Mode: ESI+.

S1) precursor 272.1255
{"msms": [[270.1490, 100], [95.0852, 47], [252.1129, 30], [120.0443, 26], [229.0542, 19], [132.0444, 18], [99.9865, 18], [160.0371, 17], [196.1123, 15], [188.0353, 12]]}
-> Ion formula C14H19NNaO3+; adduct and structure open. This ion alone may not settle the call. Much of the strong signal is not assigned to this ion. It comes off at 9.1 min.

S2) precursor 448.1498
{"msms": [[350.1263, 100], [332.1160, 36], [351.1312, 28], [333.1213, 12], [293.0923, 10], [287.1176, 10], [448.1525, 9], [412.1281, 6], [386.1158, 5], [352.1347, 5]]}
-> Ion formula probably C24H22N3O6+. Estimated probability 0.60. It comes off at 8.6 min.
Assigned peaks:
  287.1176 C19H15N2O+ (C5H7NO5 lost)
  293.0923 C17H13N2O3+ (C7H9NO3 lost)
  332.1160 C20H16N2O3+•
  350.1263 C20H18N2O4+•
  412.1281 C24H18N3O4+ (2 H2O lost)
  448.1525 C24H22N3O6+ (precursor)

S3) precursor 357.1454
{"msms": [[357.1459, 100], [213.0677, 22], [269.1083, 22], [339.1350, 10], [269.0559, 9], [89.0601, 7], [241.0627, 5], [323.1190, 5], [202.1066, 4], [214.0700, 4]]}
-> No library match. No formula scored well. Neutral losses: H2O to 339.1350. Low-mass fragments fit 89.0601 C4H9O2+. Often a marker: 89.0601 (polyethylene glycol unit); isomers are possible. It comes off at 8.8 min.

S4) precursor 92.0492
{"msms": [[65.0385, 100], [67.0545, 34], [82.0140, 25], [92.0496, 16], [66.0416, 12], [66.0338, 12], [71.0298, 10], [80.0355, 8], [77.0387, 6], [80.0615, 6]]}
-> Likely formula C6H5N ([M+H]+, ion C6H6N+). Estimated probability 0.84. It comes off at 9.1 min.
Assigned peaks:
  65.0385 C5H5+ (HCN lost)
  66.0338 C4H4N+ (C2H2 lost)
  92.0496 C6H6N+ (precursor)

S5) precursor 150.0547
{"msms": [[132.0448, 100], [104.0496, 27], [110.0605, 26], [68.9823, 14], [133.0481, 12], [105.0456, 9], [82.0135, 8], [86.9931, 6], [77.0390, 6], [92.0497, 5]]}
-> Likely formula C8H7NO2 ([M+H]+, ion C8H8NO2+). Estimated probability 0.84. It comes off at 9.2 min.
Assigned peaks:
  77.0390 C6H5+ (C2H3NO2 lost)
  92.0497 C6H6N+ (C2H2O2 lost)
  104.0496 C7H6N+ (CH2O2 lost)
  132.0448 C8H6NO+ (H2O lost)

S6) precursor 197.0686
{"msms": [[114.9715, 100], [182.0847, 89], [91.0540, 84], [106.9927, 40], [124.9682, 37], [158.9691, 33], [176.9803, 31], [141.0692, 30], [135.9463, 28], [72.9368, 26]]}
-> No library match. No formula scored well. Low-mass fragments fit 91.0540 C7H7+. Often a marker: 91.0540 (benzyl or tropylium); isomers are possible. It comes off at 8.9 min.

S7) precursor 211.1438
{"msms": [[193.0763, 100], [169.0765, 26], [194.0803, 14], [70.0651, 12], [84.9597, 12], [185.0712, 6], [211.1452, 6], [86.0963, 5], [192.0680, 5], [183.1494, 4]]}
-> Ion formula C11H19N2O2+; adduct and structure open. It comes off at 8.8 min.

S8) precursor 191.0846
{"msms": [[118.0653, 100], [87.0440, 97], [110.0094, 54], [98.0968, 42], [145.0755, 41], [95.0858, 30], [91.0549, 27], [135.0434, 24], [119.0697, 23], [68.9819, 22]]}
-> Ion formula probably C7H15N2O2S+. This spectrum alone may not be enough to confirm it. Much of the strong signal is not assigned to this ion. It comes off at 8.7 min.

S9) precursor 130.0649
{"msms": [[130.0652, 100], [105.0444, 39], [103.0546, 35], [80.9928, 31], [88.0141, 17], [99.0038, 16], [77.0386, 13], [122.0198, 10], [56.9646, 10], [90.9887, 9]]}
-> Likely formula C9H7N ([M+H]+, ion C9H8N+). It comes off at 9.1 min.

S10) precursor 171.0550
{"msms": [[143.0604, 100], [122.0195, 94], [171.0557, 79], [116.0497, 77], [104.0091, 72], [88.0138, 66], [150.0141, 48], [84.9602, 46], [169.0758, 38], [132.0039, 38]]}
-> Ion formula probably C10H7N2O+. This spectrum alone may not be enough to confirm it. Much of the strong signal is not assigned to this ion. It comes off at 8.6 min.

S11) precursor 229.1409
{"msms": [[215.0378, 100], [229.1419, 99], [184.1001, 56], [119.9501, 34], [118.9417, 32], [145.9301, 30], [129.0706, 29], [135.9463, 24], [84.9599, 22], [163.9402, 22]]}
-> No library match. No formula scored well. It comes off at 9.3 min.

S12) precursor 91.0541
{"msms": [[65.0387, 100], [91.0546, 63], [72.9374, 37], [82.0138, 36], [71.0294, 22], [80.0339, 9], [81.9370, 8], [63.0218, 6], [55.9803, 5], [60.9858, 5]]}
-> Ion formula probably C7H7+. Estimated probability 0.51. It comes off at 9.2 min.
Assigned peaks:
  65.0387 C5H5+ (C2H2 lost)
  91.0546 C7H7+ (precursor)

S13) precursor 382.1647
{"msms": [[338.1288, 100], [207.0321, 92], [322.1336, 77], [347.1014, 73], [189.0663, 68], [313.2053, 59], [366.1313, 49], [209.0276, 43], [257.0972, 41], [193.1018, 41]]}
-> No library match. No formula scored well. It comes off at 8.6 min.

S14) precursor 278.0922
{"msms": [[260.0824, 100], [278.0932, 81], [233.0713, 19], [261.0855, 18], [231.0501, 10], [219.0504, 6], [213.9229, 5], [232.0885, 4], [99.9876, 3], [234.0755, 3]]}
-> Likely Indirubin-3'-monoxime, O=Nc1c(-c2c(O)[nH]c3ccccc23)[nH]c2ccccc12 (C16H11N3O2, [M+H]+). Estimated probability 0.73. It comes off at 9.2 min.
Assigned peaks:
  232.0885 C15H10N3+ (CH2O2 lost)
  233.0713 C15H9N2O+ (CH3NO lost)
  260.0824 C16H10N3O+ (H2O lost)
  278.0932 C16H12N3O2+ (precursor)
Ranked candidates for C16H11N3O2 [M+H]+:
  Indirubin-3'-monoxime, O=Nc1c(-c2c(O)[nH]c3ccccc23)[nH]c2ccccc12 0.73
  3-(5-amino-2-hydroxy-1H-indol-3-yl)indol-2-one, Nc1ccc2[nH]c(O)c(C3=c4ccccc4=NC3=O)c2c1 0.08
  not listed 0.19

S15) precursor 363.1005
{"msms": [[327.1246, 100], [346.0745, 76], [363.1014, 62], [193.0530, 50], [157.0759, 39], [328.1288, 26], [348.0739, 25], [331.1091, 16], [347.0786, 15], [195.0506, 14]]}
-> Likely formula C20H15ClN4O ([M+H]+, ion C20H16ClN4O+). Estimated probability 0.85. It comes off at 9.3 min.
Assigned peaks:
  157.0759 C10H9N2+
  193.0530 C10H10ClN2+ (C10H6N2O lost)
  327.1246 C20H15N4O+ (HCl lost)
  346.0745 C20H13ClN3O+ (NH3 lost)
  363.1014 C20H16ClN4O+ (precursor)
Ranked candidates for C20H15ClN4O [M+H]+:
  N=C(N)c1cc2nc(-c3cccc(-c4ccccc4)c3O)[nH]c2cc1Cl 0.38
  not listed 0.62

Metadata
Species: Pseudomonas aurantiaca
Instrument: maXis
Preparation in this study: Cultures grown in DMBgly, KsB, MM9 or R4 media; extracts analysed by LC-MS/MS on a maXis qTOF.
Strain: PB-St2
Data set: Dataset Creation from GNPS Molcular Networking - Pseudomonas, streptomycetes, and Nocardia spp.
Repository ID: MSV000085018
